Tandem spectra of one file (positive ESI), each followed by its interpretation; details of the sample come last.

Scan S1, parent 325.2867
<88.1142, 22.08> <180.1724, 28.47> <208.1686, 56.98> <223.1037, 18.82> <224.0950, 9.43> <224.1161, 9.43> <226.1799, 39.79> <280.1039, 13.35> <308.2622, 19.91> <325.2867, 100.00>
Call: Precursor loses NH3 to 308.2622. No confident formula. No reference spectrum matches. It comes off at 9 s.

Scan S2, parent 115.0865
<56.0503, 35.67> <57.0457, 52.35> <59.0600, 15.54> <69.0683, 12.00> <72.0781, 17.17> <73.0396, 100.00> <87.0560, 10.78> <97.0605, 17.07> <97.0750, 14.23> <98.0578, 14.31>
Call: Precursor loses C2H4 to 87.0560, C3H6 to 73.0396. Ranked ion formulas (unconfirmed): C5H11N2O+ (score 0.91, explains 50%). If right, neutral C5H10N2O, [M+H]+. If C5H11N2O+: assigned ions: 87.0560 C3H7N2O+, 73.0396 C2H5N2O+, 59.0600 C2H7N2+, 57.0457 C2H5N2+, 56.0503 C3H6N+. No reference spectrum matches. It comes off at 18 s.

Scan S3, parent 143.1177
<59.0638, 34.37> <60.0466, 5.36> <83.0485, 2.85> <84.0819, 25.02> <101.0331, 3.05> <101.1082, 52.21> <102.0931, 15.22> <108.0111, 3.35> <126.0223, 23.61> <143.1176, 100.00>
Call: Tentative composition C7H15N2O+. This ion alone may not settle the call. It comes off at 19 s.

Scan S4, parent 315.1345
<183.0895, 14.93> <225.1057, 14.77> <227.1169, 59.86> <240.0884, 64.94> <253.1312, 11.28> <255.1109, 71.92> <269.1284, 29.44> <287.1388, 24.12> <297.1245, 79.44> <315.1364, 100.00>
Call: The ion is C17H19N2O4+. A better scan would help confirm this. It comes off at 20 s.

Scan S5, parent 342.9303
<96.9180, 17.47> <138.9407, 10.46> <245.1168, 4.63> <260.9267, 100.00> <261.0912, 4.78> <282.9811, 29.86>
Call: Likely inorganic or metal-containing ion. It comes off at 24 s.

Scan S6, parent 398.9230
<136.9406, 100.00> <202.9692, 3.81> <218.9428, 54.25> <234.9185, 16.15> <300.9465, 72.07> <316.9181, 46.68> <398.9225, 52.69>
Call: Likely inorganic or metal-containing ion. It comes off at 26 s.

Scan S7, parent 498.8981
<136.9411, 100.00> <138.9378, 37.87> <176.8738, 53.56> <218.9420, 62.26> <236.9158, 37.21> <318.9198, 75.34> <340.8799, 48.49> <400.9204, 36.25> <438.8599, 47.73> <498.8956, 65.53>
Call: Likely inorganic or metal-containing ion. It comes off at 26 s.

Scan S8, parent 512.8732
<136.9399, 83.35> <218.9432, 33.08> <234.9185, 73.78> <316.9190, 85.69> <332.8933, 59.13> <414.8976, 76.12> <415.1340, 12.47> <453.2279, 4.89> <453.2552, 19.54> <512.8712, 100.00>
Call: Likely inorganic or metal-containing ion. It comes off at 27 s.

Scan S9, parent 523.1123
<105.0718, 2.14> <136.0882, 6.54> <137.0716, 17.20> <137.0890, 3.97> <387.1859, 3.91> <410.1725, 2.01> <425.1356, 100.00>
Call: Precursor loses H3PO4 to 425.1356. Fragments with one fitting formula: 137.0716 C7H9N2O+. No confident formula. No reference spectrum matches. It comes off at 29 s.

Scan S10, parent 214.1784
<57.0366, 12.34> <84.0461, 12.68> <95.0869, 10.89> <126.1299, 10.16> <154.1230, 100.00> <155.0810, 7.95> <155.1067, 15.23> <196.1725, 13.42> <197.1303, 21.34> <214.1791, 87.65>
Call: Fragments with one fitting formula: 154.1230 C9H16NO+. No confident formula. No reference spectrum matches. It comes off at 33 s.

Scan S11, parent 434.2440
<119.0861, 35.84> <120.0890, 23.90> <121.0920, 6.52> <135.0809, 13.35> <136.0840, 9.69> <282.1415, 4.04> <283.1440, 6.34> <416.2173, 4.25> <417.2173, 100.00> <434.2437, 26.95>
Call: Precursor loses NH3 to 417.2173. Ranked ion formulas (unconfirmed): C26H32N3O3+ (score 0.80, explains 74%). If right, neutral C26H31N3O3, [M+H]+. If C26H32N3O3+: fragment formulas: 417.2173 C26H29N2O3+, 283.1440 C17H19N2O2+, 135.0809 C9H11O+, 119.0861 C9H11+. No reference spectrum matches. It comes off at 36 s.

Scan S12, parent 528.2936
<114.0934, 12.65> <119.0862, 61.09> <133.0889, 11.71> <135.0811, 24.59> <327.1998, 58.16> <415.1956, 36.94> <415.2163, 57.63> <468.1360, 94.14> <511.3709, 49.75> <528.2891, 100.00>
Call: Fragments with one fitting formula: 135.0811 C9H11O+, 119.0862 C9H11+. No confident formula. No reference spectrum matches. It comes off at 38 s.

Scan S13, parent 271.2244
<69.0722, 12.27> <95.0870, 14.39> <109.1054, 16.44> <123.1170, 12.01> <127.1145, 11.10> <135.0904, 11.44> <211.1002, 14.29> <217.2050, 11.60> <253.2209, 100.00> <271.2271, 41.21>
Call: No confident formula. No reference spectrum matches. It comes off at 40 s.

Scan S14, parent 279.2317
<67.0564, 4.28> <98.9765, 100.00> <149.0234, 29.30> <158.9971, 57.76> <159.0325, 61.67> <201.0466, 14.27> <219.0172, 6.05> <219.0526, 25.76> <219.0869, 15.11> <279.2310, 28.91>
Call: Tentative composition C18H31O2+. This spectrum alone may not be enough to confirm it. Much of the strong signal is not assigned to this ion. It comes off at 43 s.

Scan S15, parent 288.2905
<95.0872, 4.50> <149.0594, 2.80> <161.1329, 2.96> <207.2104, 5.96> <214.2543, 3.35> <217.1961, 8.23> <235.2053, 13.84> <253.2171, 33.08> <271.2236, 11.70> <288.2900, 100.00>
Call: Tentative composition C17H38NO2+. It comes off at 45 s.

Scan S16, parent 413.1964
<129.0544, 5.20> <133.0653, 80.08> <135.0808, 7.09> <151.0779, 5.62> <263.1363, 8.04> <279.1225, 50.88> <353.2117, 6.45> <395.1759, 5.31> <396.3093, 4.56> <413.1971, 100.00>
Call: Likely formula C24H28O6 ([M+H]+, ion C24H29O6+). It comes off at 46 s.
Peaks:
  129.0544 = C6H9O3+
  133.0653 = C9H9O+
  135.0808 = C9H11O+
  279.1225 = C15H19O5+
  413.1971 = C24H29O6+ (precursor)

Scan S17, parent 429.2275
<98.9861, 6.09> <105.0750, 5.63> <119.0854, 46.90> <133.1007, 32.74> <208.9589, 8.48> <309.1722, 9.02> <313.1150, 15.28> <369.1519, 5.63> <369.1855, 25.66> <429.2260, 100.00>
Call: Fragments with one fitting formula: 133.1007 C10H13+, 119.0854 C9H11+. Ranked ion formulas (unconfirmed): C26H29N4O2+ (score 0.09, explains 48%). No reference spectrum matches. It comes off at 48 s.

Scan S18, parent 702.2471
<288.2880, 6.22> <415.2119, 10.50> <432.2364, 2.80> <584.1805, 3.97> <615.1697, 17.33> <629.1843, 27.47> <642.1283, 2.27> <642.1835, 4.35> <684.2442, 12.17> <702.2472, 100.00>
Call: No confident formula. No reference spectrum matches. It comes off at 49 s.

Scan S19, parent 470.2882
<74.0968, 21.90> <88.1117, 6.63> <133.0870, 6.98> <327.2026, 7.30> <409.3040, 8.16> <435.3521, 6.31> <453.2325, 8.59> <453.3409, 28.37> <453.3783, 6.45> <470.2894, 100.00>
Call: Fragments with one fitting formula: 133.0870 C6H13O3+, 88.1117 C5H14N+, 74.0968 C4H12N+. Possible markers: 133.0870 (polyethylene glycol unit). No confident formula. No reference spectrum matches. It comes off at 56 s.

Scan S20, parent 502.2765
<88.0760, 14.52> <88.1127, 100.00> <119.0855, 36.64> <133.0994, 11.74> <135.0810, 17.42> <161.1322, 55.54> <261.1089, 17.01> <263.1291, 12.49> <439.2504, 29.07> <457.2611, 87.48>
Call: Fragments with one fitting formula: 161.1322 C12H17+, 135.0810 C9H11O+, 119.0855 C9H11+, 88.1127 C5H14N+, 88.0760 C4H10NO+. No confident formula. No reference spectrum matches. It comes off at 56 s.

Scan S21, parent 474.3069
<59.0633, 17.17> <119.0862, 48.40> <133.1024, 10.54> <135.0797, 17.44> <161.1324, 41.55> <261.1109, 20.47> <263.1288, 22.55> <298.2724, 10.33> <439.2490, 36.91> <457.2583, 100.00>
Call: Fragments with one fitting formula: 161.1324 C12H17+, 119.0862 C9H11+. No confident formula. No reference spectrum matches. It comes off at 59 s.

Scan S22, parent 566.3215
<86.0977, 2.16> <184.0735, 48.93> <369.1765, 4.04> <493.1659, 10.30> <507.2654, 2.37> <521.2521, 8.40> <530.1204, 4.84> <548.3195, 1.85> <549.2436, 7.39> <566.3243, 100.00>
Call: Tentative composition C28H50NNaO7P+. This ion alone may not settle the call. It comes off at 62 s.

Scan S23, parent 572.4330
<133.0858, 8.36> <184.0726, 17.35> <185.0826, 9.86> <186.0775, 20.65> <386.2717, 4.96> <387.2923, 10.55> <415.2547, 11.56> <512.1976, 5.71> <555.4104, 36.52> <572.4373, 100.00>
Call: Precursor loses NH3 to 555.4104. No confident formula. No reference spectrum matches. It comes off at 67 s.

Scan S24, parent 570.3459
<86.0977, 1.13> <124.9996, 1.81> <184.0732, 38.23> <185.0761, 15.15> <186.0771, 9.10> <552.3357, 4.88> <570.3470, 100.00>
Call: Tentatively the lipid LPC 22:6 (C30H50NO7P, [M+H]+). What was isolated is the M+2 isotope of that ion. It comes off at 70 s.

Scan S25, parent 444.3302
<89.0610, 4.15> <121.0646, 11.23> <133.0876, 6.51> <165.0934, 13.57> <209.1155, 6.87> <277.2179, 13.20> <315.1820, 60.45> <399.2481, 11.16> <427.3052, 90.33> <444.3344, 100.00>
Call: [M+NH4]+ of C24H42O6; best candidate, uncertain: CC(C)(C)CC(C)(C)c1ccc(OCCOCCOCCOCCOCCO)cc1. A better scan would help confirm this. It comes off at 71 s.
Peaks:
  121.0646 = C8H9O+
  315.1820 = C16H27O6+
  427.3052 = C24H43O6+ (loss of NH3)
  444.3344 = C24H46NO6+ (precursor)
Possible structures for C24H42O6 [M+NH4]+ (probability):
  CC(C)(C)CC(C)(C)c1ccc(OCCOCCOCCOCCOCCO)cc1 (0.57)
  something else (0.43)

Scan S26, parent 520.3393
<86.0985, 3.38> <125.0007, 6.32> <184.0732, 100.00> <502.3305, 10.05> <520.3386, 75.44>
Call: Likely formula C26H50NO7P ([M+H]+, ion C26H51NO7P+). Class: Glycerophospholipids. It comes off at 71 s.
Peaks:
  125.0007 = C2H6O4P+
  184.0732 = C5H15NO4P+
  502.3305 = C26H49NO6P+ (loss of H2O)
  520.3386 = C26H51NO7P+ (precursor)

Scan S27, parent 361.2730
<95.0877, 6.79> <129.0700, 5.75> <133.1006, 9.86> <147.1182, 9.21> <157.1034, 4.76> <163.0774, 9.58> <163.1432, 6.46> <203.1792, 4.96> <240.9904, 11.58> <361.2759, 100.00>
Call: Tentative composition C23H37O3+. It comes off at 76 s.

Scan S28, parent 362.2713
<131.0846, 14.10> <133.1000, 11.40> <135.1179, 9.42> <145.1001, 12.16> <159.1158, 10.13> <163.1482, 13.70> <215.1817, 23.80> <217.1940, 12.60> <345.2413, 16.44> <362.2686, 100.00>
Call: Fragments with one fitting formula: 135.1179 C10H15+. No confident formula. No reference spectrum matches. It comes off at 89 s.

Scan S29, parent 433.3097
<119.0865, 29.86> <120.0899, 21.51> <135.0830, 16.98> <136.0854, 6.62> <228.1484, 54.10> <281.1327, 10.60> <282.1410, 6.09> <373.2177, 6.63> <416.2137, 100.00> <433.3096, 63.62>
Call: Fragments with one fitting formula: 119.0865 C9H11+. No confident formula. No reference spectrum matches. It comes off at 89 s.

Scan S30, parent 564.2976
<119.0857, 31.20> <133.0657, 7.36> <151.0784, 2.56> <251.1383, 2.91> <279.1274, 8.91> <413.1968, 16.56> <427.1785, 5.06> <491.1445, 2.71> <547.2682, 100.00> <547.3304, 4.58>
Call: Tentative composition C33H42NO7+. It comes off at 92 s.
Peaks:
  119.0857 = C9H11+
  133.0657 = C9H9O+
  413.1968 = C24H29O6+
  547.2682 = C33H39O7+ (loss of NH3)

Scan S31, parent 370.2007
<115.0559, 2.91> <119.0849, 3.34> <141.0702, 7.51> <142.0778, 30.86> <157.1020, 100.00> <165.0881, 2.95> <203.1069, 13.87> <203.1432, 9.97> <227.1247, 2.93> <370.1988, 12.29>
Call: Likely formula C22H24O4 ([M+NH4]+, ion C22H28NO4+). This ion alone may not settle the call. It comes off at 94 s.
Peaks:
  141.0702 = C11H9+
  142.0778 = C11H10+•
  157.1020 = C12H13+
  203.1069 = C13H15O2+
  203.1432 = C14H19O+
  370.1988 = C22H28NO4+ (precursor)

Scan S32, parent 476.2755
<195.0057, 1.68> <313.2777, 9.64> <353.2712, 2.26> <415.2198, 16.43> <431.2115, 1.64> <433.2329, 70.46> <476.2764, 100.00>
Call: Tentatively the lipid LPE 16:0 (C21H44NO7P, [M+Na]+). It comes off at 99 s.
Peaks:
  433.2329 = C19H39NaO7P+ (loss of C2H5N)
  476.2764 = C21H44NNaO7P+ (precursor)

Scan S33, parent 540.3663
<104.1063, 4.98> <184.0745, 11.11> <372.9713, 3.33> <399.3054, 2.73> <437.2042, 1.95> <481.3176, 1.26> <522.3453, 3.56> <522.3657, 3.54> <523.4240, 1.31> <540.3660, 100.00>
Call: Tentative composition C26H55NO8P+. It comes off at 115 s.
Peaks:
  104.1063 = C5H14NO+
  184.0745 = C5H15NO4P+
  540.3660 = C26H55NO8P+ (precursor)

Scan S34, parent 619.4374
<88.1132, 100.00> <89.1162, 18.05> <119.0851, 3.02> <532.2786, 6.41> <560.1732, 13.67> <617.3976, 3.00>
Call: Tentative composition C31H64NaO10+. This ion alone may not settle the call. It comes off at 120 s.

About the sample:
Run type: pooled QC
Method: positive mode
Project: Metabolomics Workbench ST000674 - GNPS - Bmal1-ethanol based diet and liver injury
